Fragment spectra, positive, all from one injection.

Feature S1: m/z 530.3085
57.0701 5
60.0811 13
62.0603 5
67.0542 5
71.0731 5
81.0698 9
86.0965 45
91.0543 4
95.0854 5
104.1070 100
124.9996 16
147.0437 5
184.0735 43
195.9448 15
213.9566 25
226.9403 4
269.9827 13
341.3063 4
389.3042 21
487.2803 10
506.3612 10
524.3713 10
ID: Ion formula probably C23H49NO10P+. Another ion of the same compound would help confirm this. Confidence 0.58. Retention time: 183 s.
Fragment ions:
57.0701 C4H9+
60.0811 C3H10N+
62.0603 C2H8NO+
67.0542 C5H7+
81.0698 C6H9+
86.0965 C5H12N+
91.0543 C7H7+
95.0854 C7H11+
104.1070 C5H14NO+
124.9996 C2H6O4P+
147.0437 C9H7O2+
184.0735 C5H15NO4P+
341.3063 C21H41O3+

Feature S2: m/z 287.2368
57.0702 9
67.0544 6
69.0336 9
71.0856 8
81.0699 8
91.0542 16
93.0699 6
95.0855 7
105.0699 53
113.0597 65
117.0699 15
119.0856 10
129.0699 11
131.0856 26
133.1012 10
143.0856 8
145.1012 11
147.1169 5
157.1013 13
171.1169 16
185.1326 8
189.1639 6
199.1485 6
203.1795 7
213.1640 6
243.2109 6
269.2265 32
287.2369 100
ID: Ion formula C20H31O+; adduct and structure open. Confidence 1.00. Retention time: 209 s.
Fragment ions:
57.0702 C4H9+
67.0544 C5H7+
69.0336 C4H5O+
71.0856 C5H11+
81.0699 C6H9+
91.0542 C7H7+
93.0699 C7H9+
95.0855 C7H11+
105.0699 C8H9+
117.0699 C9H9+
119.0856 C9H11+
129.0699 C10H9+
131.0856 C10H11+
133.1012 C10H13+
143.0856 C11H11+
145.1012 C11H13+
147.1169 C11H15+
157.1013 C12H13+
171.1169 C13H15+
185.1326 C14H17+
189.1639 C14H21+
199.1485 C15H19+
203.1795 C15H23+
213.1640 C16H21+
243.2109 C18H27+
269.2265 C20H29+
287.2369 C20H31O+ precursor

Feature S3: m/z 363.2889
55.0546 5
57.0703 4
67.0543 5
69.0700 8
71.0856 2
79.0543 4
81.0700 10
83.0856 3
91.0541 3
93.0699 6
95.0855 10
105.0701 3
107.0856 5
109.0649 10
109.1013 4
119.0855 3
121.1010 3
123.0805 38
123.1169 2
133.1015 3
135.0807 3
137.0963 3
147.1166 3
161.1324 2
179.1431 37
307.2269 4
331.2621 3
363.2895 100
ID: [M+H]+ of C23H38O3; a weak lead is methyl 11-(3,4-dimethyl-5-pentylfuran-2-yl)undec-10-enoate, CCCCCc1oc(C=CCCCCCCCCC(=O)OC)c(C)c1C or something close to it. Likely class: Fatty Acyls. Confidence 0.57. Retention time: 199 s.
Fragment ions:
55.0546 C4H7+
57.0703 C4H9+
67.0543 C5H7+
69.0700 C5H9+
71.0856 C5H11+
79.0543 C6H7+
81.0700 C6H9+
83.0856 C6H11+
91.0541 C7H7+
93.0699 C7H9+
95.0855 C7H11+
105.0701 C8H9+
107.0856 C8H11+
109.0649 C7H9O+
109.1013 C8H13+
119.0855 C9H11+
121.1010 C9H13+
123.0805 C8H11O+
123.1169 C9H15+
133.1015 C10H13+
135.0807 C9H11O+
137.0963 C9H13O+
147.1166 C11H15+
161.1324 C12H17+
179.1431 C12H19O+
307.2269 C19H31O3+
331.2621 C22H35O2+
363.2895 C23H39O3+ precursor
Structure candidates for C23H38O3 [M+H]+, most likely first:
57% methyl 11-(3,4-dimethyl-5-pentylfuran-2-yl)undec-10-enoate, CCCCCc1oc(C=CCCCCCCCCC(=O)OC)c(C)c1C
43% something else

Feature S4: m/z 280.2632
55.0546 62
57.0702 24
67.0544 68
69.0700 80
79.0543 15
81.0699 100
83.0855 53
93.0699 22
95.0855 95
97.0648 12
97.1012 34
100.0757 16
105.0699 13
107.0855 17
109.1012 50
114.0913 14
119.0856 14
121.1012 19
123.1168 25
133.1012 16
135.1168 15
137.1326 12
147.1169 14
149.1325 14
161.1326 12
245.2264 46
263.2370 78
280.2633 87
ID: Tentatively the lipid FA 18:2 amide (C18H33NO, [M+H]+). Confidence 0.66. Retention time: 189 s.
Fragment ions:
55.0546 C4H7+
57.0702 C4H9+
67.0544 C5H7+
69.0700 C5H9+
79.0543 C6H7+
81.0699 C6H9+
83.0855 C6H11+
93.0699 C7H9+
95.0855 C7H11+
97.0648 C6H9O+
97.1012 C7H13+
100.0757 C5H10NO+
105.0699 C8H9+
107.0855 C8H11+
109.1012 C8H13+
114.0913 C6H12NO+
119.0856 C9H11+
121.1012 C9H13+
123.1168 C9H15+
133.1012 C10H13+
135.1168 C10H15+
137.1326 C10H17+
147.1169 C11H15+
149.1325 C11H17+
245.2264 C18H29+
263.2370 C18H31O+
280.2633 C18H34NO+ precursor

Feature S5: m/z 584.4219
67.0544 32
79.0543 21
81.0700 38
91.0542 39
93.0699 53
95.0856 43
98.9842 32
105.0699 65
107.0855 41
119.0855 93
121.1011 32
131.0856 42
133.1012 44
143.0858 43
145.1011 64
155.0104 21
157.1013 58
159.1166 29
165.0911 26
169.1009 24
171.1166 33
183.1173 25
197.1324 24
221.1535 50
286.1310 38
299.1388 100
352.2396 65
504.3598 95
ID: Small ions: 171.1166 C13H15+, 169.1009 C13H13+, 159.1166 C12H15+, 157.1013 C12H13+, 145.1011 C11H13+, 143.0858 C11H11+, 133.1012 C10H13+, 131.0856 C10H11+, 121.1011 C9H13+, 119.0855 C9H11+, 107.0855 C8H11+, 105.0699 C8H9+, 95.0856 C7H11+, 93.0699 C7H9+, 91.0542 C7H7+, 81.0700 C6H9+, 79.0543 C6H7+, 67.0544 C5H7+. No confident formula. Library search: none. Retention time: 204 s.

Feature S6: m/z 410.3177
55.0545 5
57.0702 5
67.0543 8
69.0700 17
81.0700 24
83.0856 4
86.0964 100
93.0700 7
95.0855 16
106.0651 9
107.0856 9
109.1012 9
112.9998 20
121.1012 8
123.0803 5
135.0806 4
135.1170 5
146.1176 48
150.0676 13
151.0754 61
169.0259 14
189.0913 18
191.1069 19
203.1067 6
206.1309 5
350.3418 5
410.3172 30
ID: Small ions: 146.1176 C7H16NO2+, 135.1170 C10H15+, 121.1012 C9H13+, 109.1012 C8H13+, 107.0856 C8H11+, 106.0651 C7H8N+, 95.0855 C7H11+, 93.0700 C7H9+, 86.0964 C5H12N+, 81.0700 C6H9+, 69.0700 C5H9+, 67.0543 C5H7+. Tentative formulas, best first: C24H45NO2P+ (score 0.17, explains 90%). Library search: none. Retention time: 216 s.

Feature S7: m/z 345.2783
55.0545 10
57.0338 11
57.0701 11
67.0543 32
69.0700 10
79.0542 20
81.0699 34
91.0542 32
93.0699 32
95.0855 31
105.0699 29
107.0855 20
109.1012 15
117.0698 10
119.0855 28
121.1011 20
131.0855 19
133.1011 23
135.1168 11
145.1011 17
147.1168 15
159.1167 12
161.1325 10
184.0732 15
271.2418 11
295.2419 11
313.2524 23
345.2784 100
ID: Neutral losses: CH4O to 313.2524. Small ions: 161.1325 C12H17+, 159.1167 C12H15+, 147.1168 C11H15+, 145.1011 C11H13+, 135.1168 C10H15+, 133.1011 C10H13+, 131.0855 C10H11+, 121.1011 C9H13+, 119.0855 C9H11+, 117.0698 C9H9+, 109.1012 C8H13+, 107.0855 C8H11+, 105.0699 C8H9+, 95.0855 C7H11+, 93.0699 C7H9+, 91.0542 C7H7+, 81.0699 C6H9+, 79.0542 C6H7+, 69.0700 C5H9+, 67.0543 C5H7+, 57.0701 C4H9+, 57.0338 C3H5O+, 55.0545 C4H7+. No confident formula. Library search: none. Retention time: 212 s.

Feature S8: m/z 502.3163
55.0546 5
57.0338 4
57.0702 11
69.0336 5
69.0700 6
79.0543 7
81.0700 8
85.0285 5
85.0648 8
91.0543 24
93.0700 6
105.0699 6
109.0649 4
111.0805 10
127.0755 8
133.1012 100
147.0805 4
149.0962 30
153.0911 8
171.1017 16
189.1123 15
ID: Likely CCCc1ccc(C2OC(C(O)CO)C3OC(c4ccc(CCC)cc4)OC(CCC)C3O2)cc1 (C29H40O6, [M+NH4]+). Likely class: Benzene and substituted derivatives. Confidence 0.80. Retention time: 191 s.
Fragment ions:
55.0546 C4H7+
57.0338 C3H5O+
57.0702 C4H9+
69.0336 C4H5O+
69.0700 C5H9+
79.0543 C6H7+
81.0700 C6H9+
85.0285 C4H5O2+
85.0648 C5H9O+
91.0543 C7H7+ benzyl/tropylium
93.0700 C7H9+
105.0699 C8H9+
109.0649 C7H9O+
111.0805 C7H11O+
127.0755 C7H11O2+
133.1012 C10H13+
147.0805 C10H11O+
149.0962 C10H13O+
153.0911 C9H13O2+
171.1017 C9H15O3+
189.1123 C9H17O4+
Structure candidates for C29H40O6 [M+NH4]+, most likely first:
80% CCCc1ccc(C2OC(C(O)CO)C3OC(c4ccc(CCC)cc4)OC(CCC)C3O2)cc1
20% something else

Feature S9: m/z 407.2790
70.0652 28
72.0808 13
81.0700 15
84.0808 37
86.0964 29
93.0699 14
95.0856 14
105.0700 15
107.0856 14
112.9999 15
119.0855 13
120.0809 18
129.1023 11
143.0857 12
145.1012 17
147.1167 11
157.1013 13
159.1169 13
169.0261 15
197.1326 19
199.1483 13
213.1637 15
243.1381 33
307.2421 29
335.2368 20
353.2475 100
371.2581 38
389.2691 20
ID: Neutral losses: H2O to 389.2691, 2 H2O to 371.2581, 3 H2O to 353.2475. Small ions: 159.1169 C12H15+, 157.1013 C12H13+, 147.1167 C11H15+, 145.1012 C11H13+, 143.0857 C11H11+, 129.1023 C6H13N2O+, 120.0809 C8H10N+, 119.0855 C9H11+, 107.0856 C8H11+, 105.0700 C8H9+, 95.0856 C7H11+, 93.0699 C7H9+, 86.0964 C5H12N+, 84.0808 C5H10N+, 81.0700 C6H9+, 72.0808 C4H10N+, 70.0652 C4H8N+. No confident formula. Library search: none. Retention time: 158 s.

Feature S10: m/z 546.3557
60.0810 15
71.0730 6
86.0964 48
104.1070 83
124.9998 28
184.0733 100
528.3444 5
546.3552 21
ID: Ion formula probably C26H54NNaO7P+. Likely class: Glycerophospholipids. Another ion of the same compound would help confirm this. Confidence 0.90. Retention time: 176 s.
Fragment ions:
60.0810 C3H10N+
86.0964 C5H12N+
104.1070 C5H14NO+
528.3444 C26H52NNaO6P+
546.3552 C26H54NNaO7P+ precursor

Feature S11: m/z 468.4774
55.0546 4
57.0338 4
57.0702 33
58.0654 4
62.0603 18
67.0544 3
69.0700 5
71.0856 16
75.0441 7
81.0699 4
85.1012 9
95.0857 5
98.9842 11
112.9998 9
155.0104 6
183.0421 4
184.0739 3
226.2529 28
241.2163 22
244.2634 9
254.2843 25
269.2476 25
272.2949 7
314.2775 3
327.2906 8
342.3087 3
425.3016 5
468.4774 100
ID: Tentative formulas, best first: C30H62NO2+ (score 0.70, explains 79%). If right, neutral C30H61NO2, [M+H]+. Under C30H62NO2+: fragment formulas: 272.2949 C17H38NO+, 269.2476 C17H33O2+, 254.2843 C17H36N+, 244.2634 C15H34NO+, 241.2163 C15H29O2+, 226.2529 C15H32N+, 95.0857 C7H11+, 85.1012 C6H13+, 81.0699 C6H9+, 75.0441 C3H7O2+, 71.0856 C5H11+, 69.0700 C5H9+, 67.0544 C5H7+, 62.0603 C2H8NO+, 58.0654 C3H8N+, 57.0702 C4H9+, 57.0338 C3H5O+, 55.0546 C4H7+. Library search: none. Retention time: 211 s.

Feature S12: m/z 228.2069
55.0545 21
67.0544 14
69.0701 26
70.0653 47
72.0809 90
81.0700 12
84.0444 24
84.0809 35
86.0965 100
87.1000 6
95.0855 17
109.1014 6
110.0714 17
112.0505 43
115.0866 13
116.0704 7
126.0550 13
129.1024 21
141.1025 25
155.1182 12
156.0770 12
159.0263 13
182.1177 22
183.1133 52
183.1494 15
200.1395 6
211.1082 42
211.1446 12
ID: Ion formula probably C12H26N3O+. This spectrum alone may not be enough to confirm it. Confidence 0.80. Retention time: 152 s.
Fragment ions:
55.0545 C4H7+
67.0544 C5H7+
69.0701 C5H9+
70.0653 C4H8N+
72.0809 C4H10N+
81.0700 C6H9+
84.0444 C4H6NO+
84.0809 C5H10N+
86.0965 C5H12N+
95.0855 C7H11+
109.1014 C8H13+
110.0714 C5H8N3+
115.0866 C5H11N2O+
129.1024 C6H13N2O+
141.1025 C7H13N2O+
155.1182 C8H15N2O+
183.1494 C10H19N2O+

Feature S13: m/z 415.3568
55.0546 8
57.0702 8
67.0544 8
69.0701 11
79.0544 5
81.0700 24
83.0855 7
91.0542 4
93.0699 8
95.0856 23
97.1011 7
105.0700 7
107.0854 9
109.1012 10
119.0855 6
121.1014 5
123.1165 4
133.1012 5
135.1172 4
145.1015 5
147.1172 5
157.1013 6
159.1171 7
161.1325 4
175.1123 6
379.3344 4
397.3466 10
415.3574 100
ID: Neutral losses: H2O to 397.3466. Small ions: 161.1325 C12H17+, 159.1171 C12H15+, 157.1013 C12H13+, 147.1172 C11H15+, 145.1015 C11H13+, 135.1172 C10H15+, 133.1012 C10H13+, 123.1165 C9H15+, 121.1014 C9H13+, 119.0855 C9H11+, 109.1012 C8H13+, 107.0854 C8H11+, 105.0700 C8H9+, 97.1011 C7H13+, 95.0856 C7H11+, 93.0699 C7H9+, 91.0542 C7H7+, 83.0855 C6H11+, 81.0700 C6H9+, 79.0544 C6H7+, 69.0701 C5H9+, 67.0544 C5H7+, 57.0702 C4H9+, 55.0546 C4H7+. No confident formula. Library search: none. Retention time: 209 s.

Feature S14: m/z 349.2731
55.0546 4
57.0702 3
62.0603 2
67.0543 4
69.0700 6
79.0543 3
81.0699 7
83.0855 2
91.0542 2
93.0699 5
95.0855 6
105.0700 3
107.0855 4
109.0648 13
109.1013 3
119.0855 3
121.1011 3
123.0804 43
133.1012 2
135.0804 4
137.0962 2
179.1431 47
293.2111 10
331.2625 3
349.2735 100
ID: [M+H]+ of C22H36O3; a weak lead is 12,15-Epoxy-13,14-dimethyleicosa-10,12,14-trienoic acid, CCCCCc1oc(C=CCCCCCCCCC(=O)O)c(C)c1C or something close to it. Likely class: Fatty Acyls. Confidence 0.54. Retention time: 186 s.
Fragment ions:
55.0546 C4H7+
57.0702 C4H9+
67.0543 C5H7+
69.0700 C5H9+
79.0543 C6H7+
81.0699 C6H9+
83.0855 C6H11+
91.0542 C7H7+
93.0699 C7H9+
95.0855 C7H11+
105.0700 C8H9+
107.0855 C8H11+
109.0648 C7H9O+
109.1013 C8H13+
119.0855 C9H11+
121.1011 C9H13+
123.0804 C8H11O+
133.1012 C10H13+
135.0804 C9H11O+
137.0962 C9H13O+
179.1431 C12H19O+
293.2111 C18H29O3+
331.2625 C22H35O2+
349.2735 C22H37O3+ precursor
Structure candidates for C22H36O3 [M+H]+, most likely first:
54% 12,15-Epoxy-13,14-dimethyleicosa-10,12,14-trienoic acid, CCCCCc1oc(C=CCCCCCCCCC(=O)O)c(C)c1C
46% something else

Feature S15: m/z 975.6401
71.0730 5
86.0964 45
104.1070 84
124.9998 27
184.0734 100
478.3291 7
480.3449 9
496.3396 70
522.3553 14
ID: Small ions: 104.1070 C5H14NO+, 86.0964 C5H12N+. No confident formula. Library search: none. Retention time: 179 s.

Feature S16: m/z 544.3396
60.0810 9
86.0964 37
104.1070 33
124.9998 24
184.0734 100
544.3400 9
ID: Ion formula probably C26H52NNaO7P+. Another ion of the same compound would help confirm this. Confidence 0.79. Retention time: 172 s.
Fragment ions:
60.0810 C3H10N+
86.0964 C5H12N+
104.1070 C5H14NO+
544.3400 C26H52NNaO7P+ precursor

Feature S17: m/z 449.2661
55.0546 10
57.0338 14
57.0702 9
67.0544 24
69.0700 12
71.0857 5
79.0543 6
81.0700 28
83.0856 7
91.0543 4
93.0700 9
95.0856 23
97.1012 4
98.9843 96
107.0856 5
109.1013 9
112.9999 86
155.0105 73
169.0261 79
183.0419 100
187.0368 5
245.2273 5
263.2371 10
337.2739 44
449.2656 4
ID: C22H42O7P+; most likely C22H41O7P as [M+H]+. No structure assigned. Confidence 0.82. Retention time: 209 s.
Fragment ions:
55.0546 C4H7+
57.0338 C3H5O+
57.0702 C4H9+
67.0544 C5H7+
69.0700 C5H9+
71.0857 C5H11+
79.0543 C6H7+
81.0700 C6H9+
83.0856 C6H11+
91.0543 C7H7+
93.0700 C7H9+
95.0856 C7H11+
97.1012 C7H13+
98.9843 H4O4P+
107.0856 C8H11+
109.1013 C8H13+
112.9999 CH6O4P+
155.0105 C3H8O5P+
169.0261 C4H10O5P+
183.0419 C5H12O5P+
187.0368 C4H12O6P+
245.2273 C18H29+
263.2371 C18H31O+
337.2739 C21H37O3+
449.2656 C22H42O7P+ precursor
Structure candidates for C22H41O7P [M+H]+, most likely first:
44% CCCCCC=CCC=CCCCCCCCC(=O)OCC(O)COP(=O)(O)OC
5% CCCCCC=CCC=CCCCCCCCC(=O)OC(CO)COP(=O)(O)OC (in silico)
51% something else

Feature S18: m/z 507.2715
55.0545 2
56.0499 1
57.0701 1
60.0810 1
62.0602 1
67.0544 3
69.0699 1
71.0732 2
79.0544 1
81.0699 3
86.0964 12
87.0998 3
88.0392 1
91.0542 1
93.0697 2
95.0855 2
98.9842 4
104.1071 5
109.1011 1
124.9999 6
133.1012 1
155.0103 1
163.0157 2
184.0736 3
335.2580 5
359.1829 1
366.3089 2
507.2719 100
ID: Small ions: 133.1012 C10H13+, 109.1011 C8H13+, 104.1071 C5H14NO+, 95.0855 C7H11+, 93.0697 C7H9+, 91.0542 C7H7+, 88.0392 C3H6NO2+, 86.0964 C5H12N+, 81.0699 C6H9+, 79.0544 C6H7+, 69.0699 C5H9+, 67.0544 C5H7+, 62.0602 C2H8NO+, 60.0810 C3H10N+, 57.0701 C4H9+, 56.0499 C3H6N+, 55.0545 C4H7+. No confident formula. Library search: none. Retention time: 192 s.

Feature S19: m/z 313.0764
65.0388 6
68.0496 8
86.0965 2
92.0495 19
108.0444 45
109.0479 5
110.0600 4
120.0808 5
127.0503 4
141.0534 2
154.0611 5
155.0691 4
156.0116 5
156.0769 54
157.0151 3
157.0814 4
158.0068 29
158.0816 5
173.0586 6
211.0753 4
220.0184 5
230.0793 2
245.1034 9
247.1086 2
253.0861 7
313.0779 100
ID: Small ions: 158.0816 C7H12NO3+, 156.0769 C6H10N3O2+, 154.0611 C6H8N3O2+, 127.0503 C5H7N2O2+, 120.0808 C8H10N+, 110.0600 C6H8NO+, 108.0444 C6H6NO+, 92.0495 C6H6N+, 68.0496 C4H6N+, 65.0388 C5H5+. Tentative formulas, best first: C12H14FN4O3S+ (score 0.15, explains 97%). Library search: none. Retention time: 150 s.

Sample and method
Organism or sample type: Mus musculus
MS platform: Q Exactive
Preparation in this study: Tissue extracted with aqueous and organic solvents, reverse phase C8 LC, Q Exactive positive mode data dependent MS2, sulfadimethoxine and sulfachloropyridazine internal standards.
Material: small intestine tissue
Setting: jejunum
Distance from anus: 35 cm
Treatment: Trypanosoma cruzi infection
Method: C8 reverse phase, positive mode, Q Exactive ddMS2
Health: Chagas disease
Time: 89 days post infection
Title: Mice GIMap Small-Intestine Positive
